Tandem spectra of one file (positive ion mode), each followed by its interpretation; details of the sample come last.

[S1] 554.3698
[87.0438,9] <C4H7O2+>
[89.0595,13]
[97.0643,23] <C6H9O+>
[109.1006,11] <C8H13+>
[111.1163,12] <C8H15+>
[113.0591,10] <C6H9O2+>
[115.0749,81] <C6H11O2+>
[116.0701,10] <C5H10NO2+>
[116.1065,11] <C6H14NO+>
[123.0802,14] <C8H11O+>
[123.1162,12] <C9H15+>
[133.0855,15]
[158.1170,92] <C8H16NO2+>
[171.1015,20] <C9H15O3+>
[197.1646,7]
[200.2368,100] <C13H30N+>
[286.2169,8]
[303.2303,28] <C20H31O2+>
[345.3176,9]
[389.3449,8]
[518.2878,11]
[536.3364,14]
Interpretation: Likely formula C30H51NO8 ([M+H]+, ion C30H52NO8+). Elutes at 503 s.
Ranked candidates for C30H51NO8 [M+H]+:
- CCC1OC(=O)CC(O)C(C)C(OC2OC(C)CC(N(C)C)C2O)C(C)CC(C)C(=O)C=CC2(C)OC2C1C (0.12)
- Izenamicin B2, CCC1OC(=O)CC(O)C(C)C(OC2OC(C)CC(N(C)C)C2O)C(C)CC(C)C(=O)C=CC(C)=CC1CO (0.07)
- CCC1OC(=O)C(C)=CC(C)C(OC2OC(C)CC(N(C)C)C2O)C(C)(OC)CC(C)C(=O)C(C)=CC1(C)O (0.04)
- CCC1OC(=O)C(C)C(O)C(C)C(OC2OC(C)CC(N(C)C)C2O)C(C)(OC)CC(C)=C2OC1(C)C=C2C (0.03)
- other (0.74)

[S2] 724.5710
[203.0520,2] <C6H12NaO6+>
[311.2934,1] <C20H39O2+>
[483.2899,2] <C24H44NaO8+>
[544.5029,1] <C34H67NNaO2+>
[562.5170,1]
[724.5668,100] <precursor>
Interpretation: Likely the lipid HexCer 34:0;O2 (C40H79NO8, [M+Na]+). Elutes at 768 s.

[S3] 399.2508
[55.0544,5] <C4H7+>
[57.0702,12] <C4H9+>
[83.0853,14] <C6H11+>
[86.9548,4]
[89.0595,8] <C4H9O2+>
[98.9841,10] <H4O4P+>
[101.0957,32] <C6H13O+>
[109.0647,3]
[117.0544,19] <C5H9O3+>
[117.8655,4]
[133.0865,6]
[133.1014,4]
[142.0966,3]
[143.0101,25] <C2H8O5P+>
[199.0725,100] <C6H16O5P+>
[234.0309,3]
[242.0617,3]
[299.1612,19] <C12H28O6P+>
[367.2272,4]
[379.2863,4]
[381.3134,6]
[399.2523,9] <precursor>
Interpretation: Tentatively Tri(butoxyethyl)phosphate, CCCCOCCOP(=O)(OCCOCCCC)OCCOCCCC (C18H39O7P, [M+H]+). Elutes at 931 s.
Ranked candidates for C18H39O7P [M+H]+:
- Tri(butoxyethyl)phosphate, CCCCOCCOP(=O)(OCCOCCCC)OCCOCCCC (0.65)
- tris[2-(2-methylpropoxy)ethyl] phosphate, CC(C)COCCOP(=O)(OCCOCC(C)C)OCCOCC(C)C (0.06)
- tris(2-butan-2-yloxyethyl) phosphate, CCC(C)OCCOP(=O)(OCCOC(C)CC)OCCOC(C)CC (0.03)
- tris(3-hydroxyhexyl) phosphate, CCCC(O)CCOP(=O)(OCCC(O)CCC)OCCC(O)CCC (0.03)
- other (0.23)

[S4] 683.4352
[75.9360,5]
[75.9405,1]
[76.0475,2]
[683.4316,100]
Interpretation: Ion formula C35H64NaO11+; adduct and structure open. This ion alone may not settle the call. Elutes at 591 s.

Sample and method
Source given for the study: environmental samples
MS platform: LTQ Orbitrap Elite
This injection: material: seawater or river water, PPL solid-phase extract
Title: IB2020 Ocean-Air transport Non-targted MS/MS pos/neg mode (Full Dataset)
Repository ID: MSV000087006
